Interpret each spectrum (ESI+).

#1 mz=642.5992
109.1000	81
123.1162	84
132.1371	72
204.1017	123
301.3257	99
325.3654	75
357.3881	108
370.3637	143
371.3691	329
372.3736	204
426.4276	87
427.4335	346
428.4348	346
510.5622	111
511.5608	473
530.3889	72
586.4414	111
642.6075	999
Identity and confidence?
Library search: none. No confident formula. Fragments with one fitting formula: 132.1371 C7H18NO+, 123.1162 C9H15+, 109.1000 C8H13+. tR 3963 s.

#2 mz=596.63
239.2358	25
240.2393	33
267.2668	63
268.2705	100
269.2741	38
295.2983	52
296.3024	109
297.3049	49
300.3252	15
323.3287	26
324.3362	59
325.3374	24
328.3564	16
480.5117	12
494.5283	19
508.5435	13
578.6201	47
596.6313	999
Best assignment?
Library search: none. No confident formula. tR 3965 s.

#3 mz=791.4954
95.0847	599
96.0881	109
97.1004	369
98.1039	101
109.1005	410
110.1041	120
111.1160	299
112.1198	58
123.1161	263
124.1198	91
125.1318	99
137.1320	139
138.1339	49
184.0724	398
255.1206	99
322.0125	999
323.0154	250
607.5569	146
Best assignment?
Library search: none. No confident formula. Fragments with one fitting formula: 137.1320 C10H17+, 125.1318 C9H17+, 123.1161 C9H15+, 111.1160 C8H15+, 109.1005 C8H13+, 97.1004 C7H13+, 95.0847 C7H11+. tR 3962 s.

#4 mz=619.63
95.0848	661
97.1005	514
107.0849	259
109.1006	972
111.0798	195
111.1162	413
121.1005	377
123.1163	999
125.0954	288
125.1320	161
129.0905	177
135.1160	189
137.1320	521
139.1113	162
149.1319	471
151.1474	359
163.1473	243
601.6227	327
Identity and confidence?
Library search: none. No confident formula. Fragments with one fitting formula: 163.1473 C12H19+, 151.1474 C11H19+, 149.1319 C11H17+, 137.1320 C10H17+, 135.1160 C10H15+, 125.1320 C9H17+, 123.1163 C9H15+, 121.1005 C9H13+, 111.1162 C8H15+, 109.1006 C8H13+, 107.0849 C8H11+, 97.1005 C7H13+, 95.0848 C7H11+. tR 4029 s.

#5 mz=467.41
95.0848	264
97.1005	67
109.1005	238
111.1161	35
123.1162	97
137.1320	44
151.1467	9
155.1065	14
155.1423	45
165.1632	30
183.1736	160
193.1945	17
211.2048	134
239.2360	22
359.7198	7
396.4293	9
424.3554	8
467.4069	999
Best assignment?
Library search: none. No confident formula. Fragments with one fitting formula: 165.1632 C12H21+, 155.1065 C9H15O2+, 137.1320 C10H17+, 123.1162 C9H15+, 111.1161 C8H15+, 109.1005 C8H13+, 97.1005 C7H13+, 95.0848 C7H11+. tR 4019 s.

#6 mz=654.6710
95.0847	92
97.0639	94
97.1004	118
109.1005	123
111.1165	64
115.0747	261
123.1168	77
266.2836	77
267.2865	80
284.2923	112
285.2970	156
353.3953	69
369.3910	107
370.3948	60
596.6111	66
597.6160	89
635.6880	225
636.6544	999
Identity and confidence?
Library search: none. No confident formula. Fragments with one fitting formula: 123.1168 C9H15+, 111.1165 C8H15+, 109.1005 C8H13+, 97.1004 C7H13+, 95.0847 C7H11+. tR 4028 s.

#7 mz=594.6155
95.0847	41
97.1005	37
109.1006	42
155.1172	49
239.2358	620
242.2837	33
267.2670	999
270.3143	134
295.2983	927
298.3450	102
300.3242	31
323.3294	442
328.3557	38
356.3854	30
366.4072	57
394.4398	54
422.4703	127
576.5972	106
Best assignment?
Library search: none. No confident formula. tR 4002 s.

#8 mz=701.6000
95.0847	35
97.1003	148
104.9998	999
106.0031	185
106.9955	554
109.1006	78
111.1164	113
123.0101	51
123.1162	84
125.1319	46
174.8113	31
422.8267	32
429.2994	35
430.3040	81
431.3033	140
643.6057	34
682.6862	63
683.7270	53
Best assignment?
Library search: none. No confident formula. Fragments with one fitting formula: 123.1162 C9H15+, 111.1164 C8H15+, 109.1006 C8H13+, 97.1003 C7H13+. tR 4015 s.

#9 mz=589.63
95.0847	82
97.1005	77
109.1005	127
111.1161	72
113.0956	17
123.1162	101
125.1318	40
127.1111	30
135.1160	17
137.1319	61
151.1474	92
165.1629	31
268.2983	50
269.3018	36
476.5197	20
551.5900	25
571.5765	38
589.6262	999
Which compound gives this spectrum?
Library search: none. No confident formula. Fragments with one fitting formula: 165.1629 C12H21+, 151.1474 C11H19+, 137.1319 C10H17+, 135.1160 C10H15+, 125.1318 C9H17+, 123.1162 C9H15+, 111.1161 C8H15+, 109.1005 C8H13+, 97.1005 C7H13+, 95.0847 C7H11+. tR 4030 s.

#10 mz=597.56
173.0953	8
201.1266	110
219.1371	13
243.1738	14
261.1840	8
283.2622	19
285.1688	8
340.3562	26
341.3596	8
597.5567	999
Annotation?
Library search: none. No confident formula. tR 4028 s.

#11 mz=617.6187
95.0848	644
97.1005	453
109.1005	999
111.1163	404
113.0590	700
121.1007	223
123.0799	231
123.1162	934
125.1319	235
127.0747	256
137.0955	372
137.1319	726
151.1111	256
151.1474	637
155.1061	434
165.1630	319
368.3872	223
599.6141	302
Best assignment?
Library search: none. No confident formula. Fragments with one fitting formula: 165.1630 C12H21+, 151.1474 C11H19+, 137.1319 C10H17+, 125.1319 C9H17+, 123.1162 C9H15+, 121.1007 C9H13+, 111.1163 C8H15+, 109.1005 C8H13+, 97.1005 C7H13+, 95.0848 C7H11+. tR 4013 s.

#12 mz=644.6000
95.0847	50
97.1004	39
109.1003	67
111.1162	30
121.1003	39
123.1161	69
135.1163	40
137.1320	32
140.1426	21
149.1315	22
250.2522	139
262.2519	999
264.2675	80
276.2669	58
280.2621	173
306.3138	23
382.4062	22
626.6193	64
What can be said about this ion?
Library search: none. No confident formula. Fragments with one fitting formula: 123.1161 C9H15+, 109.1003 C8H13+, 95.0847 C7H11+. tR 3971 s.

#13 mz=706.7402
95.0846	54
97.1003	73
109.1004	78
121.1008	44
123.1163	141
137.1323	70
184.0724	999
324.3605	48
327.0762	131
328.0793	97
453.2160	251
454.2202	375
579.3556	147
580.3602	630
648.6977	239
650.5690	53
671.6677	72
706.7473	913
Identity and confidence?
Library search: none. No confident formula. Fragments with one fitting formula: 137.1323 C10H17+, 123.1163 C9H15+, 109.1004 C8H13+, 97.1003 C7H13+, 95.0846 C7H11+. tR 3972 s.

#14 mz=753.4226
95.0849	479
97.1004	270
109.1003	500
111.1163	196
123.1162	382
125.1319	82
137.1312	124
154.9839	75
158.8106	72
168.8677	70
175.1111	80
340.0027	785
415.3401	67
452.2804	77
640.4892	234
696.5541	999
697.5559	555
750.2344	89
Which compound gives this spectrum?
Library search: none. No confident formula. Fragments with one fitting formula: 137.1312 C10H17+, 125.1319 C9H17+, 123.1162 C9H15+, 111.1163 C8H15+, 109.1003 C8H13+, 97.1004 C7H13+, 95.0849 C7H11+. tR 4021 s.

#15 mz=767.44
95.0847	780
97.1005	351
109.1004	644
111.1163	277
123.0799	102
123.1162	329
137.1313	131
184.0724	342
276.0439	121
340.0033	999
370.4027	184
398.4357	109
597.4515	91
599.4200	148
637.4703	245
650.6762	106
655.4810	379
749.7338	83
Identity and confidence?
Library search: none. No confident formula. Fragments with one fitting formula: 137.1313 C10H17+, 123.1162 C9H15+, 111.1163 C8H15+, 109.1004 C8H13+, 97.1005 C7H13+, 95.0847 C7H11+. tR 3959 s.

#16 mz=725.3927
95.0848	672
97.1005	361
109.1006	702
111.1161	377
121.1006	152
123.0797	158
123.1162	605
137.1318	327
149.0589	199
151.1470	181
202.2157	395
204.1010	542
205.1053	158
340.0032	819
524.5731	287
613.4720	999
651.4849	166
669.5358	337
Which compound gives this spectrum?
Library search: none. No confident formula. Fragments with one fitting formula: 151.1470 C11H19+, 137.1318 C10H17+, 123.1162 C9H15+, 121.1006 C9H13+, 111.1161 C8H15+, 109.1006 C8H13+, 97.1005 C7H13+, 95.0848 C7H11+. tR 4022 s.

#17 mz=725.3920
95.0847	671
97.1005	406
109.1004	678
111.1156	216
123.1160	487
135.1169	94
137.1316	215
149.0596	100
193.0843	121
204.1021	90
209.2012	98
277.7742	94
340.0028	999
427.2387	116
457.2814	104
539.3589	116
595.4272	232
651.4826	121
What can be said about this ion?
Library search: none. No confident formula. Fragments with one fitting formula: 137.1316 C10H17+, 135.1169 C10H15+, 123.1160 C9H15+, 111.1156 C8H15+, 109.1004 C8H13+, 97.1005 C7H13+, 95.0847 C7H11+. tR 3958 s.

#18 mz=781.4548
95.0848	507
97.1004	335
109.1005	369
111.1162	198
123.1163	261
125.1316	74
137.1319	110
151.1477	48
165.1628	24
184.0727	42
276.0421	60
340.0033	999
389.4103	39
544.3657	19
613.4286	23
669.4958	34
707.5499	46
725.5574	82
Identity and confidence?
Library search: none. No confident formula. Fragments with one fitting formula: 137.1319 C10H17+, 125.1316 C9H17+, 123.1163 C9H15+, 111.1162 C8H15+, 109.1005 C8H13+, 97.1004 C7H13+, 95.0848 C7H11+. tR 4002 s.

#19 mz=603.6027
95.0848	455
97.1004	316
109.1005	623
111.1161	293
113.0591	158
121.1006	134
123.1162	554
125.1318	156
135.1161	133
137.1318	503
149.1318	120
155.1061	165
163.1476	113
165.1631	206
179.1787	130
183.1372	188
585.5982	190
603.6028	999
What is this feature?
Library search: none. No confident formula. Fragments with one fitting formula: 165.1631 C12H21+, 163.1476 C12H19+, 149.1318 C11H17+, 137.1318 C10H17+, 135.1161 C10H15+, 125.1318 C9H17+, 123.1162 C9H15+, 121.1006 C9H13+, 111.1161 C8H15+, 109.1005 C8H13+, 97.1004 C7H13+, 95.0848 C7H11+. tR 3977 s.

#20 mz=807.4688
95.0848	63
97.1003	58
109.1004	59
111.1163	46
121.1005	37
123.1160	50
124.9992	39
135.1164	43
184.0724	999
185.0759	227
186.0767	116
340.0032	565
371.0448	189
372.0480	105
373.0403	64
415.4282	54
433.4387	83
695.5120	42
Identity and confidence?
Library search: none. No confident formula. Fragments with one fitting formula: 109.1004 C8H13+, 97.1003 C7H13+, 95.0848 C7H11+. tR 4022 s.

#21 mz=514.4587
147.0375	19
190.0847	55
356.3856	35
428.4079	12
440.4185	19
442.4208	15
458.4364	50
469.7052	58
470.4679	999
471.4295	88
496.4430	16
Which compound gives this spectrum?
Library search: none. No confident formula. tR 3942 s.

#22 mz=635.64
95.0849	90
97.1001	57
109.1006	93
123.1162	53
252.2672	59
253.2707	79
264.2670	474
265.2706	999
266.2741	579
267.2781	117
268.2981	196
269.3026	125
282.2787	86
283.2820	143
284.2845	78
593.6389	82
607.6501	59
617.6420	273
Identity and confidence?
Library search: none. No confident formula. Fragments with one fitting formula: 123.1162 C9H15+, 109.1006 C8H13+, 97.1001 C7H13+, 95.0849 C7H11+. tR 3992 s.

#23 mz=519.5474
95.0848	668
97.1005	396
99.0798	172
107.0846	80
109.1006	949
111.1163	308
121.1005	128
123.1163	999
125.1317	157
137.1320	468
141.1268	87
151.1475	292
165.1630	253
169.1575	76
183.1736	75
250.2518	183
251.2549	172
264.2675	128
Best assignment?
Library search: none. No confident formula. Fragments with one fitting formula: 165.1630 C12H21+, 151.1475 C11H19+, 137.1320 C10H17+, 125.1317 C9H17+, 123.1163 C9H15+, 121.1005 C9H13+, 111.1163 C8H15+, 109.1006 C8H13+, 107.0846 C8H11+, 97.1005 C7H13+, 95.0848 C7H11+. tR 4024 s.

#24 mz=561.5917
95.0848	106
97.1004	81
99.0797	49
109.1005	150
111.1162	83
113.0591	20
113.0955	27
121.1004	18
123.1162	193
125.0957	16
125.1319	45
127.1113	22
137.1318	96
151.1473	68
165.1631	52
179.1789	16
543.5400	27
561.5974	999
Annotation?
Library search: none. No confident formula. Fragments with one fitting formula: 165.1631 C12H21+, 151.1473 C11H19+, 137.1318 C10H17+, 125.1319 C9H17+, 123.1162 C9H15+, 121.1004 C9H13+, 111.1162 C8H15+, 109.1005 C8H13+, 97.1004 C7H13+, 95.0848 C7H11+. tR 3944 s.

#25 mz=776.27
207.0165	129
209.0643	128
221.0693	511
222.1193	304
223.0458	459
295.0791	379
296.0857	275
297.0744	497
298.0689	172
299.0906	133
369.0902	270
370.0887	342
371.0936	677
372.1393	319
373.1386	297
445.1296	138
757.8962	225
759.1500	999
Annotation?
Likely siloxane background ion. This scan alone may not settle the call. Confidence 0.93. tR 3971 s.

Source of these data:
Sample origin: Homo sapiens
Instrument: LTQ Orbitrap Velos
Study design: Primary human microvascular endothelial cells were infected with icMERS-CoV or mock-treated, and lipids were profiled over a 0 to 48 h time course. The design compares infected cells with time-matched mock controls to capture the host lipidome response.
Run details: time: 48 h; material: primary human microvascular endothelial cells; treatment: icMERS-CoV infection; method: lipidomics, positive mode, HSS T3 column, LTQ Orbitrap Velos; extract: MPLEx chloroform phase (lipids)
Project: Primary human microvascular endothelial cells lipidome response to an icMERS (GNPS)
